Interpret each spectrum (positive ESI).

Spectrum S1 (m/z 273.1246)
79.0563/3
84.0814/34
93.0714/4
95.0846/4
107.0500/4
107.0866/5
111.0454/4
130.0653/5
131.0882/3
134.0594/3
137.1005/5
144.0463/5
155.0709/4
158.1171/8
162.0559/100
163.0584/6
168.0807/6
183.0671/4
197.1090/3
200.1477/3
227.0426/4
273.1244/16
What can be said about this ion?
Fragments with one fitting formula: 107.0866 C8H11+, 84.0814 C5H10N+. Possible markers: 84.0814 (lysine or pipecolate immonium). Formula candidates: C15H17N2O3+ (79% of fragment height). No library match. Elutes at 3.6 min.

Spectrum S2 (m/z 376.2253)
70.0664/15 [C4H8N+]
72.0818/8 [C4H10N+]
86.0969/29 [C5H12N+]
93.0709/5 [C7H9+]
104.0539/5 [C4H10NS+]
105.0720/5 [C5H13S+]
110.0720/6 [C5H8N3+]
116.0723/3
120.0817/100 [C8H10N+]
121.0867/13
123.0459/4
130.0875/5 [C6H12NO2+]
132.0813/3
135.1182/3
147.1158/4
156.0767/3
159.0907/4 [C10H11N2+]
166.0861/6 [C9H12NO2+]
169.1351/6 [C9H17N2O+]
172.1161/29 [C9H18NS+]
185.1658/15 [C10H21N2O+]
217.1375/23 [C10H21N2OS+]
219.1502/8
220.1537/4
229.1581/9 [C16H21O+]
233.1654/5 [C14H21N2O+]
263.1396/36
264.1442/8
Which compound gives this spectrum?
Ion C17H34N3O4S+, likely [M+H]+ of C17H33N3O4S; structure open. This scan alone may not settle the call. Confidence 0.73. Elutes at 3.6 min.

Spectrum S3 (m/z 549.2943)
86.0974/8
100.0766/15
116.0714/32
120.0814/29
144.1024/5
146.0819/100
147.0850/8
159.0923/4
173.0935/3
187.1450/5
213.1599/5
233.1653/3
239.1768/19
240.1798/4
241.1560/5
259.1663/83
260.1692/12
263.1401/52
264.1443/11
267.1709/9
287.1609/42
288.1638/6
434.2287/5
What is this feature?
Fragments with one fitting formula: 116.0714 C5H10NO2+, 86.0974 C5H12N+. No formula scored well. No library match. Elutes at 3.7 min.

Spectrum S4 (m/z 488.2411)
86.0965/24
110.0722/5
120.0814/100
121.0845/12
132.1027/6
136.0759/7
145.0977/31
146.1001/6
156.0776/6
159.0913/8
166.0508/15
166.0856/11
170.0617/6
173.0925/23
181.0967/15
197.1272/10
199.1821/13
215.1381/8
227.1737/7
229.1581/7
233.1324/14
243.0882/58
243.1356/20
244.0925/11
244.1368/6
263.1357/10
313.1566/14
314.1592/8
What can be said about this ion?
Fragments with one fitting formula: 86.0965 C5H12N+. Possible markers: 86.0965 (leucine or isoleucine immonium). No formula scored well. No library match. Elutes at 3.7 min.

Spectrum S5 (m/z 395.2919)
86.0961/21 [C5H12N+]
107.0863/19 [C8H11+]
109.0678/10
120.0812/100 [C8H10N+]
121.0832/11
121.1023/15 [C9H13+]
133.1032/15 [C10H13+]
147.0813/21 [C10H11O+]
149.1329/11 [C11H17+]
151.0767/13 [C9H11O2+]
159.1201/11
163.0763/11 [C10H11O2+]
169.1015/15 [C13H13+]
173.1011/11
175.0770/12 [C11H11O2+]
188.0731/10 [C11H10NO2+]
201.0899/15 [C13H13O2+]
227.1108/11
243.1772/25
271.1714/18
287.1616/11
342.2436/21 [C22H32NO2+]
359.2689/30 [C22H35N2O2+]
360.2573/15 [C22H34NO3+]
375.2682/11
377.2821/49 [C22H37N2O3+]
393.2249/19
395.2890/20 [C22H39N2O4+ (precursor)]
Which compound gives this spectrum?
Ion C22H39N2O4+, likely [M+H]+ of C22H38N2O4; structure open. Confidence 0.80. Elutes at 3.9 min.
Chance of each structure for C22H38N2O4 [M+H]+: CCCCCC(O)C=CC1C(O)CC(=O)C1CC=CCC(=O)NCCCCN (in silico): 10%; something else: 90%

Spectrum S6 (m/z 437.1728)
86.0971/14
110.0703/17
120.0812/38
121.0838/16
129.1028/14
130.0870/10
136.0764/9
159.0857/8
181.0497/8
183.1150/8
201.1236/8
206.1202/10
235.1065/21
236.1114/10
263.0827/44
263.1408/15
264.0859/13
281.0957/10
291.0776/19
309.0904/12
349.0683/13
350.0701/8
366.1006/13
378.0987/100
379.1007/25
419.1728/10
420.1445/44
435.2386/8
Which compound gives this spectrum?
Losses from the precursor: NH3 to 420.1445, C3H9N to 378.0987. Fragments with one fitting formula: 86.0971 C5H12N+. Formula candidates: C16H29N4O8S+ (97% of fragment height). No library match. Elutes at 3.9 min.

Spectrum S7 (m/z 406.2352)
84.0445/5 [C4H6NO+]
84.0817/7 [C5H10N+]
86.0967/30 [C5H12N+]
100.0763/22 [C5H10NO+]
101.0764/3
112.1127/55 [C7H14N+]
113.1160/5
120.0825/6 [C8H10N+]
124.1123/11 [C8H14N+]
126.1281/13 [C8H16N+]
127.0863/13 [C6H11N2O+]
141.1394/6 [C8H17N2+]
142.1223/4
144.0826/3
145.0978/3
152.1080/6 [C9H14NO+]
166.0857/5 [C9H12NO2+]
169.1339/83 [C9H17N2O+]
170.1361/5
192.1017/3
197.1286/6 [C10H17N2O2+]
213.1612/100 [C11H21N2O2+]
214.1640/18
241.1549/4
279.1705/8 [C15H23N2O3+]
305.1860/4
359.2477/4
What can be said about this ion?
Ion C21H32N3O5+, likely [M+H]+ of C21H31N3O5; structure open. This scan alone may not settle the call. Confidence 0.88. Elutes at 4.0 min.

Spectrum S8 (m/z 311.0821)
92.0501/20 [C6H6N+ (piece *c1ccc(N)cc1)]
108.0450/44 [C6H6NO+]
127.0510/4
141.0542/4 [C7H9O3+]
154.0617/11 [C6H8N3O2+ (piece *Nc1cc(OC)nc(OC)n1)]
155.0685/7
156.0119/36 [C6H6NO2S+ (piece *S(=O)(=O)c1ccc(N)cc1)]
156.0775/100 [C6H10N3O2+ (piece *Nc1cc(OC)nc(OC)n1)]
157.0798/6
173.0592/10
218.0240/8 [C6H8N3O4S+ (piece *S(=O)(=O)Nc1cc(OC)nc(OC)n1)]
230.0804/5
245.1037/12 [C12H13N4O2+]
311.0815/14 [C12H15N4O4S+ (precursor)]
What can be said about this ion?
[M+H]+ of C12H14N4O4S, probably Sulfadimethoxine, COc1cc(NS(=O)(=O)c2ccc(N)cc2)nc(OC)n1. Class: Benzene and substituted derivatives. Confidence 0.79. Elutes at 4.1 min.
Chance of each structure for C12H14N4O4S [M+H]+: Sulfadimethoxine, COc1cc(NS(=O)(=O)c2ccc(N)cc2)nc(OC)n1: 79%; sulphamoprine, COc1cc(OC)nc(NS(=O)(=O)c2ccc(N)cc2)n1: 9%; Sulfadoxine, COc1ncnc(NS(=O)(=O)c2ccc(N)cc2)c1OC: 5%; something else: 7%

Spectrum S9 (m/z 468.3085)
84.0825/3
86.0968/3
95.0608/3
110.0718/63 [C5H8N3+]
111.0757/5
125.0962/4
130.0864/3
156.0773/100 [C6H10N3O2+]
157.0790/8
166.0862/7 [C9H12NO2+]
169.1357/4
180.1026/4
213.1611/11 [C11H21N2O2+]
241.1547/4 [C12H21N2O3+]
285.1618/4
344.1735/5
345.1814/31
346.1864/8
465.1993/11
466.2041/3
466.2873/7
468.3067/34 [C24H42N3O6+ (precursor)]
Which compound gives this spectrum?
Ion C24H42N3O6+, likely [M+H]+ of C24H41N3O6; structure open. This scan alone may not settle the call. Confidence 0.71. Elutes at 4.1 min.

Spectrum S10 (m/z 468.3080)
86.0977/8 [C5H12N+]
95.0614/4
110.0719/53 [C5H8N3+]
111.0762/3
120.0813/3
156.0774/100 [C6H10N3O2+]
157.0801/8
166.0888/3
180.1014/4 [C10H14NO2+]
187.1442/15 [C9H19N2O2+]
188.1482/6
199.1817/6 [C11H23N2O+]
213.1610/8 [C11H21N2O2+]
267.1194/4
269.1941/4
343.1641/5
345.1790/6
346.1810/3
420.2869/3
422.3033/11 [C23H40N3O4+]
451.2916/4
466.2917/10
468.3071/64 [C24H42N3O6+ (precursor)]
What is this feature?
Tentative composition C24H42N3O6+. This scan alone may not settle the call. Confidence 0.81. Elutes at 4.1 min.

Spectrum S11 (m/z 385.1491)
110.0710/46
121.0653/60 [C8H9O+]
123.0448/42 [C7H7O2+]
130.0683/55
133.1023/37 [C10H13+]
135.0786/40 [C7H12NaO+]
147.1150/37
149.0592/66
149.0958/58
163.0388/46 [C9H7O3+]
169.0990/43
181.0863/50 [C10H13O3+]
183.0602/40
185.1320/55
195.0648/73
195.1059/34
210.0939/34
223.1283/36 [C11H20NaO3+]
227.1463/34
255.1167/84
283.1090/59
299.1094/99 [C12H20NaO7+]
301.1558/68
311.0984/100
367.1637/53
371.1165/51
383.2036/71
383.2752/92
Identity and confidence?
Tentative composition C16H26NaO9+. This scan alone may not settle the call. Confidence 0.80. Elutes at 4.2 min.

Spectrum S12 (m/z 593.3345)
343.1666/57
344.1739/100
345.1774/23
468.2504/24
469.2564/18 [C28H37O6+]
470.2615/6
593.3342/35 [C33H45N4O6+ (precursor)]
Annotation?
Ion C33H45N4O6+, likely [M+H]+ of C33H44N4O6; structure open. Class: Tetrapyrroles and derivatives. Confidence 0.73. Elutes at 4.3 min.
Chance of each structure for C33H44N4O6 [M+H]+: CCC1=C(C)C(Cc2[nH]c(C=C3N=C(CC4NC(=O)C(C)C4CC)C(C)=C3CCC(=O)O)c(CCC(=O)O)c2C)NC1=O (in silico): 16%; something else: 84%

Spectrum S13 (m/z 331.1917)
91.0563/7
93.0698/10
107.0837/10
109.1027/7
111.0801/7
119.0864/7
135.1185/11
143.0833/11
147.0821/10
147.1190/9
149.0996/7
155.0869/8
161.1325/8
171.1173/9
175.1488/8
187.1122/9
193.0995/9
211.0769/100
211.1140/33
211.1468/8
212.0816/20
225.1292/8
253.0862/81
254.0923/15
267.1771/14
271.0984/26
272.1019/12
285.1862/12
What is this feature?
Composition C20H27O4+; not identified further. This scan alone may not settle the call. Some main peaks are unassigned, so the spectrum may be mixed. Elutes at 4.3 min.

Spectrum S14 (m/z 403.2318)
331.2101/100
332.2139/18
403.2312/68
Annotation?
Ion C18H36NaO8+, likely [M+Na]+ of C18H36O8; structure open. This scan alone may not settle the call. Confidence 0.79. Elutes at 4.4 min.
Chance of each structure for C18H36O8 [M+Na]+: CC(O)COC(C)COC(C)COC(C)COC(C)COCCC(=O)O: 23%; CCC(C)COCCOCCOCCOCCOCCOCCC(=O)O: 9%; something else: 68%

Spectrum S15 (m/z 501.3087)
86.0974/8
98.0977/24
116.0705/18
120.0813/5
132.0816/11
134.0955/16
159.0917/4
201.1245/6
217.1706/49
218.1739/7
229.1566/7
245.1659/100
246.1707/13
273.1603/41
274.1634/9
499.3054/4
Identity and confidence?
Fragments with one fitting formula: 116.0705 C5H10NO2+, 98.0977 C6H12N+, 86.0974 C5H12N+. No formula scored well. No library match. Elutes at 4.5 min.

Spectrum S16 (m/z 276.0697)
79.0548/11 [C6H7+]
105.0717/11
107.0846/11 [C8H11+]
115.0530/21 [C9H7+]
121.1022/14
128.0625/15
131.0858/13 [C10H11+]
133.0277/14 [C8H5O2+]
143.0509/25
145.0652/11 [C10H9O+]
159.0436/11 [C10H7O2+]
161.0430/24 [C10H9S+]
171.0463/21
173.0598/40 [C11H9O2+]
175.0222/11 [C10H7OS+]
184.0520/14
189.0388/22 [C11H9OS+]
198.0699/11
200.0302/100
201.0299/19
202.0091/62
203.0150/12
203.0408/36
216.0475/52 [C12H10NOS+]
217.0336/78 [C12H9O2S+]
218.0378/32
244.0448/23 [C13H10NO2S+]
245.0514/58
Which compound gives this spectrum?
Tentative composition C14H14NO3S+. Confidence 0.89. Elutes at 4.6 min.

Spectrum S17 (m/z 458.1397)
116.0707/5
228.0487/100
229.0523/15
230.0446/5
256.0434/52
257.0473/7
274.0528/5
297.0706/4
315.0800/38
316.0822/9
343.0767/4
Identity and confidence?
Formula candidates: C22H24N3O6S+ (98% of fragment height); C18H24N3O11+ (92% of fragment height). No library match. Elutes at 4.6 min.

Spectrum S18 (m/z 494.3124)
133.0657/9 [C9H9O+]
134.0626/15
136.0769/18 [C8H10NO+]
151.1118/14 [C10H15O+]
157.0656/10 [C11H9O+]
159.0808/13 [C11H11O+]
161.0611/13 [C10H9O2+]
163.1139/9 [C11H15O+]
165.0547/12 [C9H9O3+]
174.0910/10 [C11H12NO+]
180.1020/15 [C10H14NO2+]
185.0592/10 [C12H9O2+]
204.0666/24 [C11H10NO3+]
245.1546/24 [C16H21O2+]
258.1871/25 [C17H24NO+]
277.2173/22 [C18H29O2+]
287.1635/29 [C18H23O3+]
295.1685/11
304.1917/10 [C18H26NO3+]
312.1957/100
313.1888/40
314.1827/10
330.2079/56 [C20H28NO3+]
331.2139/10
376.2127/24 [C21H30NO5+]
395.2605/12 [C26H35O3+]
412.2878/15 [C26H38NO3+]
430.2985/9 [C26H40NO4+]
Which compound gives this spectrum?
Ion C27H44NO7+, likely [M+H]+ of C27H43NO7; structure open. This scan alone may not settle the call. Confidence 0.76. Elutes at 4.7 min.

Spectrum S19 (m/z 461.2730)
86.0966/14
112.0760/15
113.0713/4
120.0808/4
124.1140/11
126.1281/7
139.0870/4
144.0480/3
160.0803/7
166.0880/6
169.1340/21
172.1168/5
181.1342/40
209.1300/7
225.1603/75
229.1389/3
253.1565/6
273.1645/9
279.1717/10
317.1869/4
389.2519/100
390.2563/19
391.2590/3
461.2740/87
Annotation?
Fragments with one fitting formula: 126.1281 C8H16N+, 124.1140 C8H14N+, 86.0966 C5H12N+. No formula scored well. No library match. Elutes at 4.8 min.

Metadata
Species: Mus musculus
Instrument: maXis
Preparation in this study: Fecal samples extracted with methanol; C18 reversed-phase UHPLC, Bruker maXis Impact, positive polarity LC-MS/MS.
Run details: extract: methanol; method: C18 RP-UHPLC, positive mode, maXis Impact; material: feces
Dataset: SEED Mouse Fecal
MassIVE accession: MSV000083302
